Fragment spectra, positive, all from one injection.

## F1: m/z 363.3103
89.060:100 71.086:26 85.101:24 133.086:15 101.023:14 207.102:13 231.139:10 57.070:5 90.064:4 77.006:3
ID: [M+H]+ of C20H42O5; probably 3,6,9,12-Tetraoxatetracosan-1-ol, CCCCCCCCCCCCOCCOCCOCCOCCO or a near isomer. (p = 0.84). RT = 27.1 min.
Peak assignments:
  57.070 = C4H9+
  71.086 = C5H11+
  85.101 = C6H13+
  101.023 = C4H5O3+
Possible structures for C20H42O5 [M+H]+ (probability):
  3,6,9,12-Tetraoxatetracosan-1-ol, CCCCCCCCCCCCOCCOCCOCCOCCO, p=84%
  other, p=16%

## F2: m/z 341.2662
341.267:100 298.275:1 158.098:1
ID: Composition C18H38NaO4+; not identified further. Another ion of the same compound would help confirm this. RT = 27.2 min

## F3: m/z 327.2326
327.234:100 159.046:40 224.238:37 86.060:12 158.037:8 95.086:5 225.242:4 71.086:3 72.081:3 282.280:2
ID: Tentative composition C17H36NaO2S+. (p = 0.77). RT = 27.3 min.
Peak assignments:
  71.086 = C5H11+
  95.086 = C7H11+
  159.046 = C5H12NaO2S+
  327.234 = C17H36NaO2S+ precursor

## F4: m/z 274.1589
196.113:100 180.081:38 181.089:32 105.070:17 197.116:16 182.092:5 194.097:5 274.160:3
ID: [M+H]+ of C20H19N; best candidate, uncertain: N-phenyl-2-(1-phenylethyl)aniline, CC(c1ccccc1)c1ccccc1Nc1ccccc1. (p = 0.68). RT = 27.3 min.
Peak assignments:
  105.070 = C8H9+
  180.081 = C13H10N+
  181.089 = C13H11N+•
  194.097 = C14H12N+
  196.113 = C14H14N+
  274.160 = C20H20N+ precursor
Possible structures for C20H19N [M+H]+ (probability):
  N-phenyl-2-(1-phenylethyl)aniline, CC(c1ccccc1)c1ccccc1Nc1ccccc1, p=68%
  other, p=32%

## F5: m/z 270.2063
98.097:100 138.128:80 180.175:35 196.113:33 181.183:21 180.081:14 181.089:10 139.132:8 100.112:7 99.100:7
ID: Ion C15H28NO3+, likely [M+H]+ of C15H27NO3; structure open. (p = 0.77). RT = 27.3 min.
Peak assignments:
  98.097 = C6H12N+
  100.112 = C6H14N+
  138.128 = C9H16N+
  180.175 = C12H22N+

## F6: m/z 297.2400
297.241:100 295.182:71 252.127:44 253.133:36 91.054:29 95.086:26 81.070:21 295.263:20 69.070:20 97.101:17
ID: By mass alone: 97.101 C7H13+, 95.086 C7H11+, 91.054 C7H7+, 81.070 C6H9+, 69.070 C5H9+. No confident formula. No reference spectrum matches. RT = 27.4 min

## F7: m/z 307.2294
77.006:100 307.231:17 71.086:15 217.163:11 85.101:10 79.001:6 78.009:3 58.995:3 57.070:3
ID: Tentatively 2-(2-dodecylsulfinylethoxy)ethanol, CCCCCCCCCCCCS(=O)CCOCCO or a related isomer (C16H34O3S, [M+H]+). (p = 0.52). RT = 27.5 min.
Peak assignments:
  71.086 = C5H11+
  77.006 = C2H5OS+
  85.101 = C6H13+
  217.163 = C12H25OS+
  307.231 = C16H35O3S+ precursor
Possible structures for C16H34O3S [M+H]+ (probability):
  2-(2-dodecylsulfinylethoxy)ethanol, CCCCCCCCCCCCS(=O)CCOCCO, p=42%
  other, p=58%

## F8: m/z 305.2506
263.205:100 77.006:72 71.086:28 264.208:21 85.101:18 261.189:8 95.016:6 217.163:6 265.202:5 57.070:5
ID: Ion C17H37O2S+, likely [M+H]+ of C17H36O2S; structure open. (p = 0.73). RT = 28.0 min.
Peak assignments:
  57.070 = C4H9+
  71.086 = C5H11+
  77.006 = C2H5OS+
  85.101 = C6H13+
  95.016 = C2H7O2S+
  217.163 = C12H25OS+
  261.189 = C14H29O2S+
  263.205 = C14H31O2S+
Possible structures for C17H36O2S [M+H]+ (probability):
  CCCCCCCCCCCCS(=O)CCOC(C)C (in silico), p=16%
  other, p=84%

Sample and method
Acquired on: maXis
Preparation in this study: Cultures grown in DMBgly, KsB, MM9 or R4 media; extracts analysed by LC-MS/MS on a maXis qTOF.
Sample: run type: medium control; medium: R4
Data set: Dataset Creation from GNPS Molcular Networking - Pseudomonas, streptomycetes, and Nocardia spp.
